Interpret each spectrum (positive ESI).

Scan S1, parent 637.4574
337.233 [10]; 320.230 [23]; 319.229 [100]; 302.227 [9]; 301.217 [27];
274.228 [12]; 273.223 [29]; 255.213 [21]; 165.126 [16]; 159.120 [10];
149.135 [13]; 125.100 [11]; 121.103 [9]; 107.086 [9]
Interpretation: Possibly a dimer of the ion at 319.229. Small ions: 107.086 C8H11+. Retention time: 8.3 min.

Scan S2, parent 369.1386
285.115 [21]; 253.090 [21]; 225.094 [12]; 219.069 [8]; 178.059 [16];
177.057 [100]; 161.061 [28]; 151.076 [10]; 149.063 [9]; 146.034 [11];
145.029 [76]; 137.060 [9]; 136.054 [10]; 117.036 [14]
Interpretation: Formula candidates: C19H21N4O2S+ 0.13. Retention time: 8.0 min.

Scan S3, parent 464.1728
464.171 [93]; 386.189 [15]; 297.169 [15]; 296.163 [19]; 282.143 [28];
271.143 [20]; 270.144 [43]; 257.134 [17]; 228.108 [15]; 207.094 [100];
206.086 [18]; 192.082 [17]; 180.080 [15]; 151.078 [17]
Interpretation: Not annotated. Retention time: 7.7 min.

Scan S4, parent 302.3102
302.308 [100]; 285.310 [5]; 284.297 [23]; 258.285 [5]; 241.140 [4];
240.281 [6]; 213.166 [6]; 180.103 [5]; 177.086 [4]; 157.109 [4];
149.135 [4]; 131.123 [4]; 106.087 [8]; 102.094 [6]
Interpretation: Not annotated. Retention time: 8.0 min.

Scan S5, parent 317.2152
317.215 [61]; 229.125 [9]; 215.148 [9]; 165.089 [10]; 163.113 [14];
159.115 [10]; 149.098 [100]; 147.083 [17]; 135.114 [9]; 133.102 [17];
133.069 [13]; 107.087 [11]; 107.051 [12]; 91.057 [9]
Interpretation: No annotation. Retention time: 8.7 min.

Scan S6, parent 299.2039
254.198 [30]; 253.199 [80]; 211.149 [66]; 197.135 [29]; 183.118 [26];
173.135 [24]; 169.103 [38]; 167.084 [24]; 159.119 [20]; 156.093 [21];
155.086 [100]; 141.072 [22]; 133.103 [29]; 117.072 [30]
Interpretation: Neutral losses: CH2O2 to 253.199. Retention time: 8.6 min.

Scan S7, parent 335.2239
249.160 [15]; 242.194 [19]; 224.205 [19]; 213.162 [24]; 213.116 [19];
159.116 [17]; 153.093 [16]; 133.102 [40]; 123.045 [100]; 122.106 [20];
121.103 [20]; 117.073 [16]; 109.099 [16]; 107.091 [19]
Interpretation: Small ions: 159.116 C12H15+, 133.102 C10H13+, 123.045 C7H7O2+. Retention time: 8.0 min.

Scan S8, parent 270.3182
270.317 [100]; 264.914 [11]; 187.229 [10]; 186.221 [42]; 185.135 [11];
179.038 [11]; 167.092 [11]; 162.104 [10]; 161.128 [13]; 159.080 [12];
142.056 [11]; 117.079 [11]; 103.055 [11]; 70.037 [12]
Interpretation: Unassigned. Retention time: 8.3 min.

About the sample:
The study covers: Homo sapiens, Rattus norvegicus
Mass spectrometer: maXis
Preparation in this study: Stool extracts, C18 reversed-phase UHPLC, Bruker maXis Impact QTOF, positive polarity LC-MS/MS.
Material: stool
Method: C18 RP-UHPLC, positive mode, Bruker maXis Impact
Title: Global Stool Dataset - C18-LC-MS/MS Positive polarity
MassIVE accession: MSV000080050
